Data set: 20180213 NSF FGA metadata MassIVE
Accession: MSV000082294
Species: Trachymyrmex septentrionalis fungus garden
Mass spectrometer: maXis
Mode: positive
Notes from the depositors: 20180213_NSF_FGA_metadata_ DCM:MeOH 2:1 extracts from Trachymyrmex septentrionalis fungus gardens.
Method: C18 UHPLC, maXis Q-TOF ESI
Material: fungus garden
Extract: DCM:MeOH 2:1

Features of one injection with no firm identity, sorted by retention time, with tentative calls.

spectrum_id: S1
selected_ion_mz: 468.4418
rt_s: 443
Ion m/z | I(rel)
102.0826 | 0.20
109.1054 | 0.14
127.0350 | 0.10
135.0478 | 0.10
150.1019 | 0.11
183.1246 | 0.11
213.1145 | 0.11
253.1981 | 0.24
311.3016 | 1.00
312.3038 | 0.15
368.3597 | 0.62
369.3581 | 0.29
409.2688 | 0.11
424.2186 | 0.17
Best ion formula, uncertain: C29H58NO3+. A better scan would help confirm this. Much of the strong signal is not assigned to this ion.

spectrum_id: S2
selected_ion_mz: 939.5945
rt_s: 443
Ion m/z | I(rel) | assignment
109.0981 | 0.10 | 
237.2137 | 0.09 | 
441.2071 | 0.08 | 
481.2885 | 1.00 | 
481.3719 | 0.10 | C25H53O8+
482.2858 | 0.30 | 
483.2878 | 0.14 | 
548.5877 | 0.10 | 
612.4102 | 0.08 | 
797.2047 | 0.07 | 
850.8950 | 0.14 | 
892.0800 | 0.08 | 
915.5784 | 0.08 | 
937.4835 | 0.08 | 
Likely formula C28H42O5 ([2M+Na]+, ion C56H84NaO10+). This ion alone may not settle the call.

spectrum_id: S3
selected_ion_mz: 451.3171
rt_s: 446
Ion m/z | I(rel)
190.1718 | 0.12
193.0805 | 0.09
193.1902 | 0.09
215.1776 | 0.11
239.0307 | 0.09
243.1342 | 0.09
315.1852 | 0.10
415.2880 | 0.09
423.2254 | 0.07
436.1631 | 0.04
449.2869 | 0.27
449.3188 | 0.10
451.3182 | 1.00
Best ion formula, uncertain: C28H44NaO3+. This ion alone may not settle the call.

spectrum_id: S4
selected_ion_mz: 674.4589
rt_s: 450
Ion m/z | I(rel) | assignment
119.0868 | 0.13 | 
149.0520 | 0.14 | 
263.2331 | 0.12 | 
267.1227 | 0.54 | C14H19O5+
268.1316 | 0.26 | C17H18NO2+
323.1880 | 1.00 | 
324.1759 | 0.18 | C24H22N+
415.1644 | 0.27 | 
433.1936 | 0.31 | 
434.1927 | 0.20 | 
471.2455 | 0.43 | 
472.2646 | 0.15 | C27H38NO6+
527.3146 | 0.31 | 
575.5227 | 0.25 | 
Best ion formula, uncertain: C39H64NO8+. This ion alone may not settle the call.

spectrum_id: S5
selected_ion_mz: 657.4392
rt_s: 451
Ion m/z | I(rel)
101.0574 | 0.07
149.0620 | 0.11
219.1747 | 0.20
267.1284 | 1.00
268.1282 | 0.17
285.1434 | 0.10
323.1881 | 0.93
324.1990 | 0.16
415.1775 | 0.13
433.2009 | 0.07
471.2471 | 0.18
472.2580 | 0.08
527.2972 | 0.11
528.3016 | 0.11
Best ion formula, uncertain: C39H61O8+. A better scan would help confirm this. Much of the strong signal is not assigned to this ion.

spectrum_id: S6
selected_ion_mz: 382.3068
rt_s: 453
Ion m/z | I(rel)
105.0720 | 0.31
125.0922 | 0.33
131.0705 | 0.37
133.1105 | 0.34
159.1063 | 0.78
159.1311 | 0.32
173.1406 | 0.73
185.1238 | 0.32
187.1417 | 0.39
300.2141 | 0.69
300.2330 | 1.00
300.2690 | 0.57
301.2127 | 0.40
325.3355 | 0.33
Best ion formula, uncertain: C26H40NO+. A better scan would help confirm this. Much of the strong signal is not assigned to this ion.

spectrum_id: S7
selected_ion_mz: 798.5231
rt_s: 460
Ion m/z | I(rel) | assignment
137.1413 | 0.17 | 
146.9936 | 0.15 | 
151.1330 | 0.17 | 
184.0751 | 0.74 | C12H10NO+
204.0121 | 0.15 | 
222.0120 | 0.16 | 
263.2392 | 0.20 | 
288.9153 | 0.17 | 
599.3734 | 0.18 | 
599.4713 | 1.00 | 
599.5088 | 0.52 | 
600.4620 | 0.23 | 
600.4956 | 0.27 | C38H66NO4+
796.4266 | 0.19 | 
Likely formula C43H76NO10P ([M+H]+, ion C43H77NO10P+). Class: Glycerophospholipids. A better scan would help confirm this.

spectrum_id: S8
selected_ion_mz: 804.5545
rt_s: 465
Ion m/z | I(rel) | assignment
146.9832 | 1.00 | C4H4O4P+
465.2392 | 0.06 | C25H38O6P+
599.5167 | 0.12 | 
600.5039 | 0.07 | 
620.4822 | 0.06 | 
621.4828 | 0.46 | 
622.4858 | 0.32 | 
623.4864 | 0.14 | 
624.4911 | 0.07 | 
717.4542 | 0.08 | 
745.4797 | 0.37 | C43H70O8P+ loss of C3H9N
746.4620 | 0.09 | 
747.4877 | 0.18 | 
748.5162 | 0.06 | 
Likely the lipid PC 38:7 (C46H78NO8P, [M+H]+).

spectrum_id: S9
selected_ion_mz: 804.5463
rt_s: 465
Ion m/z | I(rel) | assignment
125.0831 | 0.07 | 
146.9848 | 1.00 | C4H4O4P+
184.0751 | 0.10 | C12H10NO+
502.3613 | 0.07 | 
599.5130 | 0.20 | 
600.5090 | 0.11 | 
601.5253 | 0.10 | 
602.5333 | 0.08 | 
621.4968 | 0.41 | 
622.5011 | 0.10 | 
623.5206 | 0.16 | 
745.4925 | 0.39 | 
746.5001 | 0.17 | 
747.4894 | 0.09 | C41H73NaO8P+ loss of C3H7N
Best ion formula, uncertain: C44H80NNaO8P+. A better scan would help confirm this.

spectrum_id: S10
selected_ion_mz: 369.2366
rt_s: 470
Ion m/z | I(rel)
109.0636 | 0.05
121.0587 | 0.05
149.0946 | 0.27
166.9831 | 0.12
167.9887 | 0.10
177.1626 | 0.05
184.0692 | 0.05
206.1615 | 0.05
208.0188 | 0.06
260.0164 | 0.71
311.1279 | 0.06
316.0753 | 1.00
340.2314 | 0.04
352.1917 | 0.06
Best ion formula, uncertain: C22H34NaO3+. This ion alone may not settle the call. Much of the strong signal is not assigned to this ion.

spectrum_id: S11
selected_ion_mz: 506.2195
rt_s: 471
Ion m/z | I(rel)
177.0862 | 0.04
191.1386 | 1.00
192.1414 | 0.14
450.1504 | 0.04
Best ion formula, uncertain: C30H36NO2S2+. Much of the strong signal is not assigned to this ion.

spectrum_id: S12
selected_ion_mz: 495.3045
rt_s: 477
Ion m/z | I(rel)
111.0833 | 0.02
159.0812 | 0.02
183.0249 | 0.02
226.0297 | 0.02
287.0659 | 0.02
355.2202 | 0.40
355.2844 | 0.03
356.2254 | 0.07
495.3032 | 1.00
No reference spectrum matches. Ranked ion formulas (unconfirmed): C26H43N2O7+ 0.08.

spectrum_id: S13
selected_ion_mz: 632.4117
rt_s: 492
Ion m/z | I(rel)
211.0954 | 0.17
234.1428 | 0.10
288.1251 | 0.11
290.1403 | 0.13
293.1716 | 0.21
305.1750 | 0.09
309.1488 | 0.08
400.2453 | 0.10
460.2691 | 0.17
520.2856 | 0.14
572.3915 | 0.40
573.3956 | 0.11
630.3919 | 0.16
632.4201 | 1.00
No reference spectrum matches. Formula: undetermined. Mass differences fit C2H4O2 to 572.3915.

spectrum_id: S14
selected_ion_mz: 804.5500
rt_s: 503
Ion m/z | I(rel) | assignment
146.9809 | 0.77 | C2H5NaO4P+
175.1456 | 0.11 | 
185.0769 | 0.14 | C7H14NaO4+
267.9991 | 0.11 | 
599.5051 | 0.28 | 
600.5110 | 0.24 | 
621.4834 | 1.00 | 
622.4925 | 0.39 | 
623.4896 | 0.14 | 
625.4993 | 0.15 | 
745.4767 | 0.74 | C41H71NaO8P+ loss of C3H9N
746.4698 | 0.27 | C40H70NNaO8P+ loss of C4H10
747.4782 | 0.16 | 
804.5546 | 0.74 | precursor
Likely formula C44H80NO8P ([M+Na]+, ion C44H80NNaO8P+).

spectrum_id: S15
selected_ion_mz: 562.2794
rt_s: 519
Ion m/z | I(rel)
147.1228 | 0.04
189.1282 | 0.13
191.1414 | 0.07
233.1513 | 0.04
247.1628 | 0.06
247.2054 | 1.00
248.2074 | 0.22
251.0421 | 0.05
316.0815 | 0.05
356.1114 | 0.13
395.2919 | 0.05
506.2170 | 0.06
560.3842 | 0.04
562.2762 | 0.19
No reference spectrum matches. Formula: undetermined.

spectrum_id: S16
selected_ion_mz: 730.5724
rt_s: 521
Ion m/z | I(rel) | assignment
123.1204 | 0.12 | 
184.0737 | 1.00 | C5H15NO4P+
263.2372 | 0.14 | C18H31O+
306.2720 | 0.20 | 
575.5082 | 0.32 | 
576.5022 | 0.20 | 
587.5093 | 0.13 | 
589.5570 | 0.53 | C39H73O3+
590.5518 | 0.21 | C38H72NO3+
590.5783 | 0.18 | 
591.5665 | 0.14 | 
727.4678 | 0.15 | 
727.4959 | 0.15 | 
728.4818 | 0.24 | 
Best ion formula, uncertain: C41H81NO7P+.

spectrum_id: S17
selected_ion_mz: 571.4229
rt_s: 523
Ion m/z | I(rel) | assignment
133.1001 | 0.05 | C10H13+
139.0726 | 0.15 | 
149.0398 | 0.06 | 
149.0897 | 0.06 | 
151.0401 | 0.12 | 
163.0740 | 0.07 | C10H11O2+
167.0678 | 0.11 | 
186.0853 | 0.06 | 
193.0500 | 0.13 | C10H9O4+
195.0665 | 0.29 | 
213.0745 | 1.00 | C10H13O5+
214.0793 | 0.15 | 
253.0700 | 0.05 | C12H13O6+
279.1619 | 0.05 | 
Best ion formula, uncertain: C32H59O8+. This ion alone may not settle the call.

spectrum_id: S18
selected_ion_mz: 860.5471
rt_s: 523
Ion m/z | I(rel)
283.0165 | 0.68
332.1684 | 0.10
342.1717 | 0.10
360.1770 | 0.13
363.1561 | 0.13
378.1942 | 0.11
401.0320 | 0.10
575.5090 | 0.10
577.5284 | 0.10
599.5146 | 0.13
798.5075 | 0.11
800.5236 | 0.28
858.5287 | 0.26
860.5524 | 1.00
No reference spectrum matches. Formula: undetermined. Mass differences fit C2H4O2 to 800.5236.

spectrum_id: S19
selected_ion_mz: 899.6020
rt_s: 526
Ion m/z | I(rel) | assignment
219.1755 | 1.00 | C15H23O+
220.1793 | 0.19 | 
681.4344 | 0.07 | C41H61O8+
899.6039 | 0.98 | precursor
Best ion formula, uncertain: C56H83O9+.
Possible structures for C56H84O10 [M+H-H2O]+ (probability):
CC(C)(C)c1cc(CCC(=O)OCC(CO)(COC(=O)CCc2cc(C(C)(C)C)c(O)c(C(C)(C)C)c2)COC(=O)CCc2cc(C(C)(C)C)c(O)c(C(C)(C)C)c2)cc(C(C)(C)C)c1O (32%)
something else (68%)

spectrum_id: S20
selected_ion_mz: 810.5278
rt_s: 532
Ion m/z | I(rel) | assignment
95.0845 | 0.06 | C7H11+
116.0680 | 0.15 | 
121.1012 | 0.08 | C9H13+
137.1307 | 0.07 | 
184.0732 | 0.31 | C5H15NO4P+
261.2162 | 0.07 | 
362.1598 | 0.06 | C19H24NO6+
379.2263 | 0.08 | 
597.4217 | 0.08 | 
597.4899 | 1.00 | 
598.4873 | 0.12 | 
599.4783 | 0.07 | 
705.5516 | 0.06 | 
808.5219 | 0.06 | 
Likely the lipid PS 38:5 (C44H76NO10P, [M+H]+).

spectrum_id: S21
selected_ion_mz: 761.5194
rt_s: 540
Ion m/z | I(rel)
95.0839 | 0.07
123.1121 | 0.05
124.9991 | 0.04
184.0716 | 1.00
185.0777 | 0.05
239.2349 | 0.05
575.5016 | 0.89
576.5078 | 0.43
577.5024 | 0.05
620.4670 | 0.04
Tentatively the lipid PS 34:2 (C40H74NO10P, [M+H]+). What was isolated is the M+1 isotope of that ion.

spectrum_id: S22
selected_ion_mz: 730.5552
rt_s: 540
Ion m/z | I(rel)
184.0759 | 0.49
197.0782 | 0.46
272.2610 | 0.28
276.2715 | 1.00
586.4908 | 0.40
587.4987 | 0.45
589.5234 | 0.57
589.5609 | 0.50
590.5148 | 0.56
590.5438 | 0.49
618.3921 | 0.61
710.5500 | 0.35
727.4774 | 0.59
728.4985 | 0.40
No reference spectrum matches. Formula: undetermined. Mass differences fit HF to 710.5500.

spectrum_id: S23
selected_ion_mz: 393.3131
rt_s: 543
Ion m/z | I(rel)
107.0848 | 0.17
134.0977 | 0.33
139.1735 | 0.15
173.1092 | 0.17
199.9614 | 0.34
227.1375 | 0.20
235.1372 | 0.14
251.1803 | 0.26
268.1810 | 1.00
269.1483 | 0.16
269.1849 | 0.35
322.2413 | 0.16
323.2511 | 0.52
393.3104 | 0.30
Best ion formula, uncertain: C28H41O+. A better scan would help confirm this. Much of the strong signal is not assigned to this ion.

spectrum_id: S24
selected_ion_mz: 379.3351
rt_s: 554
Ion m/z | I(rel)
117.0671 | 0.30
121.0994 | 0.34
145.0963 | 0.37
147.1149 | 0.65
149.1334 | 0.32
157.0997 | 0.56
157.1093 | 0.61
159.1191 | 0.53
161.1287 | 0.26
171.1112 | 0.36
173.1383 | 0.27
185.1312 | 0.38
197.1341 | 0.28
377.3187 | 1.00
The ion is C28H43+. A better scan would help confirm this. Much of the strong signal is not assigned to this ion.

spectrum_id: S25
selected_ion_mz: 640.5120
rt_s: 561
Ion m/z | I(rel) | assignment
156.0679 | 0.42 | 
157.0526 | 0.17 | 
184.0610 | 0.43 | C8H10NO4+
187.1508 | 0.13 | 
202.0695 | 1.00 | C8H12NO5+
203.0754 | 0.17 | 
268.1855 | 0.32 | 
296.1824 | 0.39 | 
314.1995 | 0.65 | 
315.2046 | 0.12 | 
398.3352 | 0.38 | 
409.3551 | 0.13 | 
410.3151 | 0.13 | 
426.3173 | 0.22 | C24H44NO5+
Best ion formula, uncertain: C37H70NO7+.

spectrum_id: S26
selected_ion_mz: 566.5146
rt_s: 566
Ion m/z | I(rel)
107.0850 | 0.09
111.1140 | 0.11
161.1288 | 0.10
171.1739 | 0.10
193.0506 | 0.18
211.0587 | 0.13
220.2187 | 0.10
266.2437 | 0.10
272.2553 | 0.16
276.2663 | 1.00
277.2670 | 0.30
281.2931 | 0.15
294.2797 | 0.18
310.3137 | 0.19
Best ion formula, uncertain: C35H68NO4+.

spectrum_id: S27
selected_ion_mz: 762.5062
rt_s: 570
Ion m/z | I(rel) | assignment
120.9628 | 0.38 | 
164.0079 | 1.00 | C2H8NNaO4P+
184.0701 | 0.91 | 
345.1775 | 0.34 | 
575.4993 | 0.73 | 
599.5038 | 0.42 | 
601.5253 | 0.29 | 
621.4910 | 0.92 | 
622.4851 | 0.71 | C40H64NO4+
623.4920 | 0.31 | 
719.4657 | 0.39 | C39H69NaO8P+ loss of C2H5N
720.4591 | 0.25 | C38H68NNaO8P+ loss of C3H6
720.4882 | 0.24 | C39H72NNaO7P+ loss of C2H2O
762.4993 | 0.85 | precursor
Best ion formula, uncertain: C41H74NNaO8P+. Class: Glycerophospholipids. This ion alone may not settle the call.

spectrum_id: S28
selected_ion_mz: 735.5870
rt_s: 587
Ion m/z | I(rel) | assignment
279.1360 | 0.21 | C19H19O2+
363.2640 | 0.09 | C21H35N2O3+
391.2601 | 1.00 | 
392.2612 | 0.20 | 
409.2667 | 0.22 | C22H37N2O5+
493.3975 | 0.07 | C29H53N2O4+
521.3923 | 0.24 | C30H53N2O5+
522.3856 | 0.08 | 
539.4114 | 0.05 | 
599.5034 | 0.09 | C39H67O4+
623.4645 | 0.07 | C35H63N2O7+
651.5257 | 0.11 | C38H71N2O6+ loss of C5H8O
733.4167 | 0.07 | 
735.5963 | 0.15 | 
Best ion formula, uncertain: C43H79N2O7+.

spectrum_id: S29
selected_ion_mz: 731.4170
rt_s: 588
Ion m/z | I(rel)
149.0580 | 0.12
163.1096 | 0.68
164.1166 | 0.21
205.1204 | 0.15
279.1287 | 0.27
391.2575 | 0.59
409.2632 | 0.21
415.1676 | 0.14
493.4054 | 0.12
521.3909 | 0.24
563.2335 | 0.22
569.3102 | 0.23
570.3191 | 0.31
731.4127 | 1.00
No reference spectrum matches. Formula: undetermined.
